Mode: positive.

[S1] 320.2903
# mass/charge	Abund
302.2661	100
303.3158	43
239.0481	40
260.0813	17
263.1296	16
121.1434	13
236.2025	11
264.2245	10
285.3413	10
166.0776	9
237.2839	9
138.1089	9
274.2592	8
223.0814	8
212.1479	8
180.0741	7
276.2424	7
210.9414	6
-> Tentative composition C19H39NNaO+. This ion alone may not settle the call. Some main peaks are unassigned, so the spectrum may be mixed. Eluted at 30.7 min.

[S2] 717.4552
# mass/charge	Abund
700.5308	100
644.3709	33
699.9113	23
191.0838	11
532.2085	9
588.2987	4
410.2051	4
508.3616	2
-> Tentative composition C42H61N4O6+. This scan alone may not settle the call. Some main peaks are unassigned, so the spectrum may be mixed. Eluted at 30.3 min.

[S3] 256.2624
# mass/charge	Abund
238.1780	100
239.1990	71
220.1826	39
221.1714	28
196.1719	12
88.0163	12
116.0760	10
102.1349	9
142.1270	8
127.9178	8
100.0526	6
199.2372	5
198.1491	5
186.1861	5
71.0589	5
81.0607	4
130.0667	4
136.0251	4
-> Tentative composition C16H34NO+. Some main peaks are unassigned, so the spectrum may be mixed. Eluted at 30.9 min.

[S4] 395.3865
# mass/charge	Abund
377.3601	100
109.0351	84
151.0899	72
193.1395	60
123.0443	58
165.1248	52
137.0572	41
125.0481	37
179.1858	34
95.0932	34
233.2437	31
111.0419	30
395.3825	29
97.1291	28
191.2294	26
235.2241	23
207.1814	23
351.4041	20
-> Ion formula C26H51O2+; adduct and structure open. This scan alone may not settle the call. Some main peaks are unassigned, so the spectrum may be mixed. Eluted at 30.7 min.

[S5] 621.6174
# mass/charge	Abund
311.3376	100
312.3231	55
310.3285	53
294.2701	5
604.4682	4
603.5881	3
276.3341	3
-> Tentative composition C40H79N2O2+. What was isolated is the M+2 isotope of that ion. Eluted at 30.4 min.

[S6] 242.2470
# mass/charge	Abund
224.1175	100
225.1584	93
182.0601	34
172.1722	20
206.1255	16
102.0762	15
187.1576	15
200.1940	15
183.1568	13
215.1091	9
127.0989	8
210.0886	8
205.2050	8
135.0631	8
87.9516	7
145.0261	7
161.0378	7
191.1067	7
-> Tentative composition C15H32NO+. This scan alone may not settle the call. Some main peaks are unassigned, so the spectrum may be mixed. Eluted at 30.9 min.

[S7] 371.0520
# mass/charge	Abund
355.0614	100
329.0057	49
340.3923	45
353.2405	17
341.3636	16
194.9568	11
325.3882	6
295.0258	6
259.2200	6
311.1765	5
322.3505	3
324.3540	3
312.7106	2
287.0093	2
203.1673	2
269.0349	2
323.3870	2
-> Likely metal adduct ion. This scan alone may not settle the call. Estimated probability 0.75. Eluted at 30.8 min.

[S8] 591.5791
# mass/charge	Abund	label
310.2743	100	C19H36NO2+
282.2299	72
573.4661	9
574.4470	7
293.2134	5
265.2470	4
531.5829	3
-> Tentative composition C38H75N2O2+. Estimated probability 0.55. Eluted at 30.4 min.

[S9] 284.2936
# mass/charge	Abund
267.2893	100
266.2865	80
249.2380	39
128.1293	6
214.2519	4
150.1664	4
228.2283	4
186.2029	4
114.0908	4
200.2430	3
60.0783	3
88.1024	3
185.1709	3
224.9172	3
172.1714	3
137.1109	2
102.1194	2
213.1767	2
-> Ion formula C18H38NO+; adduct and structure open. Eluted at 30.7 min.

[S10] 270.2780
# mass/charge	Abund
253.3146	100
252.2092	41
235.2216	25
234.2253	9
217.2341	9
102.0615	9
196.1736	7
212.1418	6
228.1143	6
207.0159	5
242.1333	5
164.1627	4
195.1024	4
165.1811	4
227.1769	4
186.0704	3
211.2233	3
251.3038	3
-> Tentative composition C17H36NO+. This scan alone may not settle the call. Some main peaks are unassigned, so the spectrum may be mixed. Eluted at 30.8 min.

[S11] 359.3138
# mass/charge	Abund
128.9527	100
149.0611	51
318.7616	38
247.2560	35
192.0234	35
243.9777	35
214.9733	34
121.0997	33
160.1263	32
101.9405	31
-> Tentative composition C21H43O4+. This scan alone may not settle the call. Eluted at 30.7 min.

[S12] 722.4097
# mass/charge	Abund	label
532.3361	100
533.3201	31	C41H41+
213.0671	4
-> [M+Na]+ of C42H57N3O6; best candidate, uncertain: Antioxidant TH-1790, Cc1cc(C(C)(C)C)c(O)c(C)c1Cn1c(=O)n(Cc2c(C)cc(C(C)(C)C)c(O)c2C)c(=O)n(Cc2c(C)cc(C(C)(C)C)c(O)c2C)c1=O. This scan alone may not settle the call. Estimated probability 0.53. Eluted at 30.4 min.
Possible structures for C42H57N3O6 [M+Na]+ (probability): Antioxidant TH-1790, Cc1cc(C(C)(C)C)c(O)c(C)c1Cn1c(=O)n(Cc2c(C)cc(C(C)(C)C)c(O)c2C)c(=O)n(Cc2c(C)cc(C(C)(C)C)c(O)c2C)c1=O 0.53; CCc1cc(Cn2c(=O)n(Cc3cc(CC)c(O)c(C(C)(C)C)c3)c(=O)n(Cc3cc(CC)c(O)c(C(C)(C)C)c3)c2=O)cc(C(C)(C)C)c1O 0.03; CC(C)c1cc(Cn2c(=O)n(Cc3cc(C(C)C)c(O)c(C(C)C)c3)c(=O)n(Cc3cc(C(C)C)c(O)c(C(C)C)c3)c2=O)cc(C(C)C)c1O 0.03; none of these 0.41

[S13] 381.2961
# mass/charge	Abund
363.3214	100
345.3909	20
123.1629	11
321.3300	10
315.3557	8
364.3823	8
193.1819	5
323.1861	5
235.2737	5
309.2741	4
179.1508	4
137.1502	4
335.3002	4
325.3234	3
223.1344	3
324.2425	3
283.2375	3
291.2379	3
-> Tentative composition C21H42NaO4+. This ion alone may not settle the call. Eluted at 30.5 min.

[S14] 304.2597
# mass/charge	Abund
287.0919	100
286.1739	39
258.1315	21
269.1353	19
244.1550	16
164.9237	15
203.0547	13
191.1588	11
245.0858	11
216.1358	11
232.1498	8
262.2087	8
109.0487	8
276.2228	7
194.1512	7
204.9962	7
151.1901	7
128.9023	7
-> Ion formula C18H35NNaO+; adduct and structure open. This ion alone may not settle the call. Some main peaks are unassigned, so the spectrum may be mixed. Eluted at 30.9 min.

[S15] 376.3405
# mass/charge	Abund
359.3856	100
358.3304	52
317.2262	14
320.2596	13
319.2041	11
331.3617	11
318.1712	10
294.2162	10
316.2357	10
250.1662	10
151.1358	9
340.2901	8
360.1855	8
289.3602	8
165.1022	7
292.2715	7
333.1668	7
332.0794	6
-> Precursor loses H2O to 358.3304. Low-mass fragments fit 165.1022 C9H13N2O+. Eluted at 31.0 min.

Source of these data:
Sample origin: Homo sapiens
Acquired on: LTQ Orbitrap Velos
Preparation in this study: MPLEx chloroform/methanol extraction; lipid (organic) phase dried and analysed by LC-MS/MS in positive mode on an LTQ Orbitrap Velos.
Run details: time: 7 hours; material: Calu-3 2B4 cells; method: lipidomics, positive mode; treatment: MERS-CoV delta35 mutant infection
Project: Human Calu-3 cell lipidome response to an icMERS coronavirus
